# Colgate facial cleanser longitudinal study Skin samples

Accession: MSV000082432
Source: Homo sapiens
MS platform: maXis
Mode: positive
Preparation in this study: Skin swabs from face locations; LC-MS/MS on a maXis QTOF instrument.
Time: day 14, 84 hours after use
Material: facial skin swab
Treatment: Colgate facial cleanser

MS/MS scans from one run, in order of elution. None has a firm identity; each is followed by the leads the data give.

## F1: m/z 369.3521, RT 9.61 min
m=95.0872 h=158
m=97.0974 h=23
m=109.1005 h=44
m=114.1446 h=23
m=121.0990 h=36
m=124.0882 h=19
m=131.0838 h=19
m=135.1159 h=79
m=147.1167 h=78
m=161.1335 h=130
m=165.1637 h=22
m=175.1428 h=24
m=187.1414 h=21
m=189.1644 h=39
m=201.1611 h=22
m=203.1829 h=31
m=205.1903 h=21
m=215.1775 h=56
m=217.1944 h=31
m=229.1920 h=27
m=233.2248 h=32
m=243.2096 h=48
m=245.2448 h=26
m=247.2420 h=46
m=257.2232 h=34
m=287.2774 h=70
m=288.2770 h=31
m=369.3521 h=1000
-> Fragments: 243.2096 C18H27+, 215.1775 C16H23+, 147.1167 C11H15+, 135.1159 C10H15+. Composition C27H45+; not identified further.

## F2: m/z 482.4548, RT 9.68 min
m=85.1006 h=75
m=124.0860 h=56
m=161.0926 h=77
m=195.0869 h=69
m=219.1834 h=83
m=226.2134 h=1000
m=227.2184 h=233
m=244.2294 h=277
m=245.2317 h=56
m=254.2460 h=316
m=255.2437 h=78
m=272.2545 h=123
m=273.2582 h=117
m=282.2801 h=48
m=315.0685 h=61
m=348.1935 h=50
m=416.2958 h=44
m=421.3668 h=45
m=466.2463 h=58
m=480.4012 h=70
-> Composition C30H60NO3+; not identified further. This scan alone may not settle the call. Some main peaks are unassigned, so the spectrum may be mixed.

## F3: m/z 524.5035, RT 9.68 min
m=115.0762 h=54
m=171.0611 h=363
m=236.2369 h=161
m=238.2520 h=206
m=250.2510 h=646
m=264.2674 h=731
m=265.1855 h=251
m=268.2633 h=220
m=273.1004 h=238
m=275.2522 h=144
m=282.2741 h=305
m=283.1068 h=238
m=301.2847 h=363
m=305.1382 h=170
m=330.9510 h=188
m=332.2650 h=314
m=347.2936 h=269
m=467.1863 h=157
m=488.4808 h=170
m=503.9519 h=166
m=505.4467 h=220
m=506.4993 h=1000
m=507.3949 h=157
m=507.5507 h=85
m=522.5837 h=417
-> Fragment formulas: 268.2633 C17H34NO+, 264.2674 C18H34N+, 250.2510 C17H32N+, 238.2520 C16H32N+. Composition C33H66NO3+; not identified further. Some main peaks are unassigned, so the spectrum may be mixed.

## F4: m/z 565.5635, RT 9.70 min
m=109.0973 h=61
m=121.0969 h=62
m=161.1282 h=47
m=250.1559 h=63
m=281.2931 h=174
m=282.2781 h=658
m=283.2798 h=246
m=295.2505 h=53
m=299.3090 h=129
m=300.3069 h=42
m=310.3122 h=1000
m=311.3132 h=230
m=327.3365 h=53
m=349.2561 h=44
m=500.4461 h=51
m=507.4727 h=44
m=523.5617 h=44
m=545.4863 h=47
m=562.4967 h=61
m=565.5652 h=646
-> Likely N-[2-(hexadecanoylamino)ethyl]octadecanamide, CCCCCCCCCCCCCCCCCC(=O)NCCNC(=O)CCCCCCCCCCCCCCC or a close isomer (C36H72N2O2, [M+H]+). Likely class: Fatty Acyls. This scan alone may not settle the call. (p = 0.74).
Chance of each structure for C36H72N2O2 [M+H]+: 74% N-[2-(hexadecanoylamino)ethyl]octadecanamide, CCCCCCCCCCCCCCCCCC(=O)NCCNC(=O)CCCCCCCCCCCCCCC; 26% other

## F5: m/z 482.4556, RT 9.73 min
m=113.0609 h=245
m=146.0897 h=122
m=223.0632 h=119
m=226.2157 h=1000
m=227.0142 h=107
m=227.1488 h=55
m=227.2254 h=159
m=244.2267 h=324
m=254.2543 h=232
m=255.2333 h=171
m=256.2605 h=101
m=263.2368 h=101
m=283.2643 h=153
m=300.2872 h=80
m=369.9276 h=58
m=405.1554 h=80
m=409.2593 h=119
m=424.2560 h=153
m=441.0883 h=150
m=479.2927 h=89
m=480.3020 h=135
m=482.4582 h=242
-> Likely formula C30H59NO3 ([M+H]+, ion C30H60NO3+). Likely class: Fatty Acyls. This scan alone may not settle the call. (p = 0.89)

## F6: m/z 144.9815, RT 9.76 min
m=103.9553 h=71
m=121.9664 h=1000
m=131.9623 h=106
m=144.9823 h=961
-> Likely inorganic or metal-containing ion. (p = 0.80)

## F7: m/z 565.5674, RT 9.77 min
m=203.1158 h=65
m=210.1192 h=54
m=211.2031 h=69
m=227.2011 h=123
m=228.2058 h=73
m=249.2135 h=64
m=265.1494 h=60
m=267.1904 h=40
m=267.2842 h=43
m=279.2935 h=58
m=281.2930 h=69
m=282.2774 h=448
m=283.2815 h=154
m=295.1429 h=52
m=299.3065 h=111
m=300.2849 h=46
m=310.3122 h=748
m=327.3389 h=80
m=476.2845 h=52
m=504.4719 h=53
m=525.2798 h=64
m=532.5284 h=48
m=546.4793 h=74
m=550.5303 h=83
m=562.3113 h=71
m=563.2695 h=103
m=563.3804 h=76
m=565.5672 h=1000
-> [M+H]+ of C36H72N2O2; a weak lead is N-[2-(hexadecanoylamino)ethyl]octadecanamide, CCCCCCCCCCCCCCCCCC(=O)NCCNC(=O)CCCCCCCCCCCCCCC or something close to it. This scan alone may not settle the call. (p = 0.69).
Chance of each structure for C36H72N2O2 [M+H]+: 69% N-[2-(hexadecanoylamino)ethyl]octadecanamide, CCCCCCCCCCCCCCCCCC(=O)NCCNC(=O)CCCCCCCCCCCCCCC; 31% other

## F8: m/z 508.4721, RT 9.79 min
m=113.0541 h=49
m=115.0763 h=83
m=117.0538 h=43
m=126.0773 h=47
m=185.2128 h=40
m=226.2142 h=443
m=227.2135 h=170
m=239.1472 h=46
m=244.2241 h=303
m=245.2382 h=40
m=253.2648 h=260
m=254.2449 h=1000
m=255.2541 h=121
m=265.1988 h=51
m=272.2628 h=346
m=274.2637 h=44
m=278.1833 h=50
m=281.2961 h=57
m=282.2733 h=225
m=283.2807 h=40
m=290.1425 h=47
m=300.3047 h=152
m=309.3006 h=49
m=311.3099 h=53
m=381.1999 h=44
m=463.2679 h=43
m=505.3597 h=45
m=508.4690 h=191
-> Ion formula probably C32H62NO3+. This scan alone may not settle the call. Some main peaks are unassigned, so the spectrum may be mixed.

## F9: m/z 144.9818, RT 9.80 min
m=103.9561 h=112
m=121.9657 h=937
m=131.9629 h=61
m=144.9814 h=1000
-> Reads as iron adduct ion (FeC3H7NO2+). (p = 0.95)

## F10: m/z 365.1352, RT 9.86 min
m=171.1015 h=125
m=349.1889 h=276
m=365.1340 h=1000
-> Ion formula probably C20H22NaO5+. Another ion of the same compound would help confirm this.

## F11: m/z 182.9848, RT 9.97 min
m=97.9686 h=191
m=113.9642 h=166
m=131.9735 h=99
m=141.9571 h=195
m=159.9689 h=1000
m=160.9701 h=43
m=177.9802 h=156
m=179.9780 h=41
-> Likely inorganic or metal-containing ion. (p = 0.80)

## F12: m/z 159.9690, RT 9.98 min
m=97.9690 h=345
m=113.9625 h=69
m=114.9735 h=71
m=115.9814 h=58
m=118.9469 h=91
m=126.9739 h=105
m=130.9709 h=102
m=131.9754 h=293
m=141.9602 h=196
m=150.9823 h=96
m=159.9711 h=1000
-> Likely inorganic or metal-containing ion. (p = 0.80)

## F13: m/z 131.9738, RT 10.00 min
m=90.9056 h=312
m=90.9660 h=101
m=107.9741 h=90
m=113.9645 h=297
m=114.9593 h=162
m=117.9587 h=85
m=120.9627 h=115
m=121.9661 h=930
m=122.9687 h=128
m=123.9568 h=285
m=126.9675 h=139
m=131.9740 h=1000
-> Reads as iron adduct ion (FeC2H6NO2+). This scan alone may not settle the call. (p = 0.93)

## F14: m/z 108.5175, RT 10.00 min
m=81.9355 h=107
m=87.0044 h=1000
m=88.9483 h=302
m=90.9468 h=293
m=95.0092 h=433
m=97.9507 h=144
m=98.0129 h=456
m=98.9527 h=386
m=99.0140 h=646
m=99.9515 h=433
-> Likely inorganic or metal-containing ion. This scan alone may not settle the call. (p = 0.69)

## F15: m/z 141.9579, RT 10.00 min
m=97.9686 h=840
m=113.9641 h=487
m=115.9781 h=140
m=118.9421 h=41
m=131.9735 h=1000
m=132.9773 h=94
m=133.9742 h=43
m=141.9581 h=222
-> Likely inorganic or metal-containing ion. (p = 0.80)
